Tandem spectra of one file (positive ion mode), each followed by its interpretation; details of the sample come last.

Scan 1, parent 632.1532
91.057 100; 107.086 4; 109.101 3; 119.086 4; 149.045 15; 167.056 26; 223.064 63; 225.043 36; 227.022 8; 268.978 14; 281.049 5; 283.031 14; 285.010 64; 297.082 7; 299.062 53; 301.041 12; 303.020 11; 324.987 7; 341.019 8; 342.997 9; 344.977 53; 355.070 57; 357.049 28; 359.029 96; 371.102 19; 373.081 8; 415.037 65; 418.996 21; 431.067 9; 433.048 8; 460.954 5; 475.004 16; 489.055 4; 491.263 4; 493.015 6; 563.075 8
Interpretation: Reads as siloxane background ion. tR 641 s.

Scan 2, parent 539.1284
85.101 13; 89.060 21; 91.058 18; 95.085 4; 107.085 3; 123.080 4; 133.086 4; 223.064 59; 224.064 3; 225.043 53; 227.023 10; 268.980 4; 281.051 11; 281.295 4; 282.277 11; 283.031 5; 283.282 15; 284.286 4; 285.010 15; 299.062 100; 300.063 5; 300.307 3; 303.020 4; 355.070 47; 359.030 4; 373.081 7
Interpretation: Low-mass fragments fit 89.060 C4H9O2+, 85.101 C6H13+. tR 645 s.

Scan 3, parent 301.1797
81.070 5 = C6H9+; 93.070 5 = C7H9+; 95.086 7 = C7H11+; 105.070 4 = C8H9+; 107.086 5 = C8H11+; 109.101 6 = C8H13+; 119.086 6 = C9H11+; 121.101 5 = C9H13+; 133.101 7 = C10H13+; 145.101 6 = C11H13+; 147.117 4 = C11H15+; 157.101 6 = C12H13+; 159.117 6 = C12H15+; 171.117 6 = C13H15+; 173.096 4 = C12H13O+; 173.133 5 = C13H17+; 185.071 6; 185.096 5 = C13H13O+; 185.132 5 = C14H17+; 187.112 5 = C13H15O+; 199.148 4 = C15H19+; 213.128 5 = C15H17O+ (loss of C4H8O2); 215.070 8 = C13H11O3+ (loss of C6H14); 227.144 5 = C16H19O+ (loss of C3H6O2); 230.094 4 = C14H14O3+•; 231.102 5 = C14H15O3+ (loss of C5H10); 241.159 6 = C17H21O+ (loss of C2H4O2); 241.196 6; 243.174 4 = C17H23O+ (loss of C2H2O2); 255.211 6; 269.157 7; 269.186 5; 283.170 4 = C19H23O2+ (loss of H2O); 283.206 17; 284.164 6; 301.180 100 = C19H25O3+ (precursor)
Interpretation: Composition C19H25O3+; not identified further. May be an in-source fragment. tR 647 s.

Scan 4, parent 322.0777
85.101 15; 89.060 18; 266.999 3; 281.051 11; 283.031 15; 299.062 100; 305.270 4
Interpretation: Low-mass fragments fit 89.060 C4H9O2+, 85.101 C6H13+. tR 659 s.

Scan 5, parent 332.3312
91.054 37 = C7H7+; 136.112 2 = C9H14N+; 240.269 22 = C16H34N+ (loss of C7H8); 332.332 100 = C23H42N+ (precursor)
Interpretation: [M]+ of C23H42N; a weak lead is Benzyl-dimethyl-tetradecylammonium, CCCCCCCCCCCCCC[N+](C)(C)Cc1ccccc1 or something close to it. Class: Benzene and substituted derivatives. tR 785 s.
Ranked candidates for C23H42N [M]+: Benzyl-dimethyl-tetradecylammonium, CCCCCCCCCCCCCC[N+](C)(C)Cc1ccccc1, p=0.32; not listed, p=0.68

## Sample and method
Source given for the study: environmental samples
MS platform: Q Exactive
Study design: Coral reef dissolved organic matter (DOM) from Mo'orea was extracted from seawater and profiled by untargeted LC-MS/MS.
Material: seawater DOM (PPL extract)
Method: Q Exactive LC-MS/MS, PPL extract
Setting: coral reef, Mo'orea
Data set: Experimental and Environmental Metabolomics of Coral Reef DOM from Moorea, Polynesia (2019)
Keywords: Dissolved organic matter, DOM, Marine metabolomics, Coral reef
